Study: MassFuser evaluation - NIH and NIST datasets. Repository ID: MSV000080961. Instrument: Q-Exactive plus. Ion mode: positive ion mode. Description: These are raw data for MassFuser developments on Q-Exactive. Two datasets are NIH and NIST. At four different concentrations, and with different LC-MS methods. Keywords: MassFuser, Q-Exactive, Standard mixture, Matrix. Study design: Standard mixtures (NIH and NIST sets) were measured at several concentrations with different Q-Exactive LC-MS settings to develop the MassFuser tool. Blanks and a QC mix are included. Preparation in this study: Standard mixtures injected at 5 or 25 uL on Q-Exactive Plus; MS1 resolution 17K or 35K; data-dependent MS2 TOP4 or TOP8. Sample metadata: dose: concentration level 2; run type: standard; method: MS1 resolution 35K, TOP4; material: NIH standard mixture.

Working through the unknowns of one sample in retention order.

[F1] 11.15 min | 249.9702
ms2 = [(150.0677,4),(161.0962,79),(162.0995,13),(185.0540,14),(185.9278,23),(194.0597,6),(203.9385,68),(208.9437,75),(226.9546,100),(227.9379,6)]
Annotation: Reads as inorganic or metal-containing ion. (p = 0.80)

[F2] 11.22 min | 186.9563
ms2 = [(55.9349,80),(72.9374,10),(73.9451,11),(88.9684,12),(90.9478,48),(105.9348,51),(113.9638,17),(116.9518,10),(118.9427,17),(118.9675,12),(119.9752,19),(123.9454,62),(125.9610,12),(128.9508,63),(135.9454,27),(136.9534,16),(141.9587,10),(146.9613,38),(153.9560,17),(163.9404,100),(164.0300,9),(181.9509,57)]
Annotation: Reads as inorganic or metal-containing ion. (p = 0.80)

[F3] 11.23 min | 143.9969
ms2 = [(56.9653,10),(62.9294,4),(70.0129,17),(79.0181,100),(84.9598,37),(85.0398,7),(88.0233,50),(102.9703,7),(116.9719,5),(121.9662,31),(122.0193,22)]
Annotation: Small ions: 79.0181 C5H3O+.

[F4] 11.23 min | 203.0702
ms2 = [(84.9598,20),(128.9511,8),(139.9818,7),(175.0390,100,"C10H7O3+ (C2H4 lost)"),(176.0433,6),(180.9842,8),(203.0703,40,"C12H11O3+ precursor")]
Annotation: Best ion formula, uncertain: C12H11O3+. (p = 0.70)

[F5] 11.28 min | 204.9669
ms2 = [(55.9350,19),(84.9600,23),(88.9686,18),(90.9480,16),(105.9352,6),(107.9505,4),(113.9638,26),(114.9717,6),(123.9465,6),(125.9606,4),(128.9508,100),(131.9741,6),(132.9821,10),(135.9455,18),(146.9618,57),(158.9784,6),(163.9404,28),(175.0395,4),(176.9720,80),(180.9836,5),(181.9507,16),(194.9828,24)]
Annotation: Reads as inorganic or metal-containing ion. (p = 0.80)

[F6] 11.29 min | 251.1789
ms2 = [(57.0705,3,"C4H9+"),(59.0495,3),(93.0701,5,"C7H9+"),(117.0908,4),(166.1441,3),(167.0858,4,"C13H11+ (C6H12 lost)"),(171.1172,11,"C13H15+ (C6H8 lost)"),(180.0934,3,"C14H12+•"),(181.1014,14,"C14H13+ (C5H10 lost)"),(195.1174,12,"C15H15+ (C4H8 lost)"),(203.9380,11),(209.1331,22,"C16H17+ (C3H6 lost)"),(222.1405,7,"C17H18+•"),(227.9392,13),(227.9583,4),(228.9473,3),(236.1574,4),(251.1797,100,"C19H23+ precursor")]
Annotation: Best ion formula, uncertain: C19H23+. A better scan would help confirm this. (p = 0.86)

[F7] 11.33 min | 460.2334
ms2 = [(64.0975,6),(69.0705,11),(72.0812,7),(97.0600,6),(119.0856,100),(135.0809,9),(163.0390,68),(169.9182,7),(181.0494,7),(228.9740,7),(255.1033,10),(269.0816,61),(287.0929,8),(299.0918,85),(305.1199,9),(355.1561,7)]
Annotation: Small ions: 135.0809 C9H11O+, 119.0856 C9H11+, 72.0812 C4H10N+, 69.0705 C5H9+.

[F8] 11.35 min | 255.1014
ms2 = [(57.0704,26,"C4H9+"),(69.0701,7,"C5H9+"),(83.0856,8),(84.9597,13),(98.9754,34),(116.9860,42),(134.9967,31),(158.0129,12),(176.9389,8),(195.1380,7),(199.0392,100,"C12H7O3+ (C4H8 lost)"),(200.0423,8),(204.9334,10),(213.0549,63,"C13H9O3+ (C3H6 lost)"),(213.9230,17),(226.9537,8),(227.0711,19,"C14H11O3+ (C2H4 lost)"),(232.9288,22),(240.0784,28,"C15H12O3+•"),(245.0808,28),(250.9380,14),(255.1016,100,"C16H15O3+ precursor")]
Annotation: [M+H]+ of C16H14O3; best candidate, uncertain: 3-(alpha,alpha-dimethylallyl)psoralen, C=CC(C)(C)c1cc2cc3ccoc3cc2oc1=O. Likely class: Coumarins and derivatives. (p = 0.58).
Ranked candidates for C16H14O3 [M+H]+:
- 3-(alpha,alpha-dimethylallyl)psoralen, C=CC(C)(C)c1cc2cc3ccoc3cc2oc1=O (58%)
- 6-(2,2-dimethylcyclopropyl)furo[3,2-g]chromen-7-one, CC1(C)CC1c1cc2cc3ccoc3cc2oc1=O (8%)
- 9-(3-methylbut-2-enyl)furo[3,2-g]chromen-7-one, CC(C)=CCc1c2occc2cc2ccc(=O)oc12 (5%)
- none of these (29%)

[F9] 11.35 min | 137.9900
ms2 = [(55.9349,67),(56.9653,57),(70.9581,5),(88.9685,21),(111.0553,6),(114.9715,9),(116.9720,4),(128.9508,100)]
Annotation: Reads as inorganic or metal-containing ion. (p = 0.80)

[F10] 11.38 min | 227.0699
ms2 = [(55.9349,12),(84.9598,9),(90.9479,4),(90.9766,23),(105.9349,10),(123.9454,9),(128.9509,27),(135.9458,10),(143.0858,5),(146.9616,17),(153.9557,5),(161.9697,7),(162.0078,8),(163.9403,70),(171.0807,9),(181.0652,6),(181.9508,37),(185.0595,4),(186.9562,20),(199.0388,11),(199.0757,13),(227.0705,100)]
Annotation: Best ion formula, uncertain: C14H11O3+. Some main peaks are unassigned, so the spectrum may be mixed.

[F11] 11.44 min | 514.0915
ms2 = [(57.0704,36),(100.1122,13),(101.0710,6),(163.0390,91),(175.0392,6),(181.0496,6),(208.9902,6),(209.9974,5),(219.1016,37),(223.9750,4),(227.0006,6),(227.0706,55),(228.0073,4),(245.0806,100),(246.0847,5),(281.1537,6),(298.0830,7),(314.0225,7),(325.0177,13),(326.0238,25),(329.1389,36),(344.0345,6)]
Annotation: Small ions: 101.0710 C4H9N2O+, 100.1122 C6H14N+, 57.0704 C4H9+.

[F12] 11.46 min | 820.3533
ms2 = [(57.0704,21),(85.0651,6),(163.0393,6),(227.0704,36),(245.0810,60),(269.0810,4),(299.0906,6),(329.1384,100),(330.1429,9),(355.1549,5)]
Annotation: Small ions: 85.0651 C5H9O+, 57.0704 C4H9+.

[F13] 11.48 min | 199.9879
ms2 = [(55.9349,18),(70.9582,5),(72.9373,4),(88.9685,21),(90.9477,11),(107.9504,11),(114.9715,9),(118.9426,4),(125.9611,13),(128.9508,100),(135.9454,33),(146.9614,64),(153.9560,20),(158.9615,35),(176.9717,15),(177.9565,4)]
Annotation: Reads as inorganic or metal-containing ion. (p = 0.80)

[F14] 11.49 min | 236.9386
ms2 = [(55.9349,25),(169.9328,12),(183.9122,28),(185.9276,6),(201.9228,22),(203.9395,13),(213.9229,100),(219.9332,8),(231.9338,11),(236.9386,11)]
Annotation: Reads as inorganic or metal-containing ion. (p = 0.80)

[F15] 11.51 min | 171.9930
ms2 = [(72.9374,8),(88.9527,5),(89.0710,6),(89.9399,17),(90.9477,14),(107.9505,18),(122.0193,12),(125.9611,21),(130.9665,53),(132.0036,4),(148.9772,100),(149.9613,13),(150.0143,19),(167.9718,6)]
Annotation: Reads as inorganic or metal-containing ion. (p = 0.80)

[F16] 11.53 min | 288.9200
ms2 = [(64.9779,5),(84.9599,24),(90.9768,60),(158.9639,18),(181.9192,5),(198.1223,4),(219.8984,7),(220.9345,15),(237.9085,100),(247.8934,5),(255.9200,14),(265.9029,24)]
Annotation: Reads as inorganic or metal-containing ion. (p = 0.80)

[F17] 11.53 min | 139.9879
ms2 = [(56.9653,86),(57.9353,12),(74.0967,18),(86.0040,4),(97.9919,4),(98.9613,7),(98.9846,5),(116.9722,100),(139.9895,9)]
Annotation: Reads as inorganic or metal-containing ion. (p = 0.80)

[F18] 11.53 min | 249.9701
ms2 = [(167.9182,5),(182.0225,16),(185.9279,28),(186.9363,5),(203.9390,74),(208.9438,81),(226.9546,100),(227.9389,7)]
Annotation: Reads as inorganic or metal-containing ion. (p = 0.80)

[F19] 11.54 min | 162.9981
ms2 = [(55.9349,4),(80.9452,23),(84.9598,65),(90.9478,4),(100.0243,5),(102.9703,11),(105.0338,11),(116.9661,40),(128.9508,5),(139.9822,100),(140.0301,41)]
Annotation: Reads as inorganic or metal-containing ion. (p = 0.80)

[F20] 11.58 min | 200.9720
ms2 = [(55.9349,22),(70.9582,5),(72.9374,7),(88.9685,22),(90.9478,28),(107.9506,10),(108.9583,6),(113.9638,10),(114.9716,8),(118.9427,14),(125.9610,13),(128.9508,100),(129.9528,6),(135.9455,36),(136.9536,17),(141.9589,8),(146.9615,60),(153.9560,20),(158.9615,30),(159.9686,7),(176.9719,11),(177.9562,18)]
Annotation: Reads as inorganic or metal-containing ion. (p = 0.80)

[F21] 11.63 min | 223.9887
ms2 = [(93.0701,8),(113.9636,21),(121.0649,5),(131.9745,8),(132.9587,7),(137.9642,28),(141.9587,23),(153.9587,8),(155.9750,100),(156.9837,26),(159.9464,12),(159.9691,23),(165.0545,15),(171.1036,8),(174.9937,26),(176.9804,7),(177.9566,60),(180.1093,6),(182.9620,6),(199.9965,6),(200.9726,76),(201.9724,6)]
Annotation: Reads as inorganic or metal-containing ion. (p = 0.80)

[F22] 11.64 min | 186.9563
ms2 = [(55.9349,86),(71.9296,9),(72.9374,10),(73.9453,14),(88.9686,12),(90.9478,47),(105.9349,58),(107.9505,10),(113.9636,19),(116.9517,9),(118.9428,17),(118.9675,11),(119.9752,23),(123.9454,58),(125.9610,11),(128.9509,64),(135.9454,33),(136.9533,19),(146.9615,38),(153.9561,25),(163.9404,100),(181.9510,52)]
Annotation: Reads as inorganic or metal-containing ion. (p = 0.80)
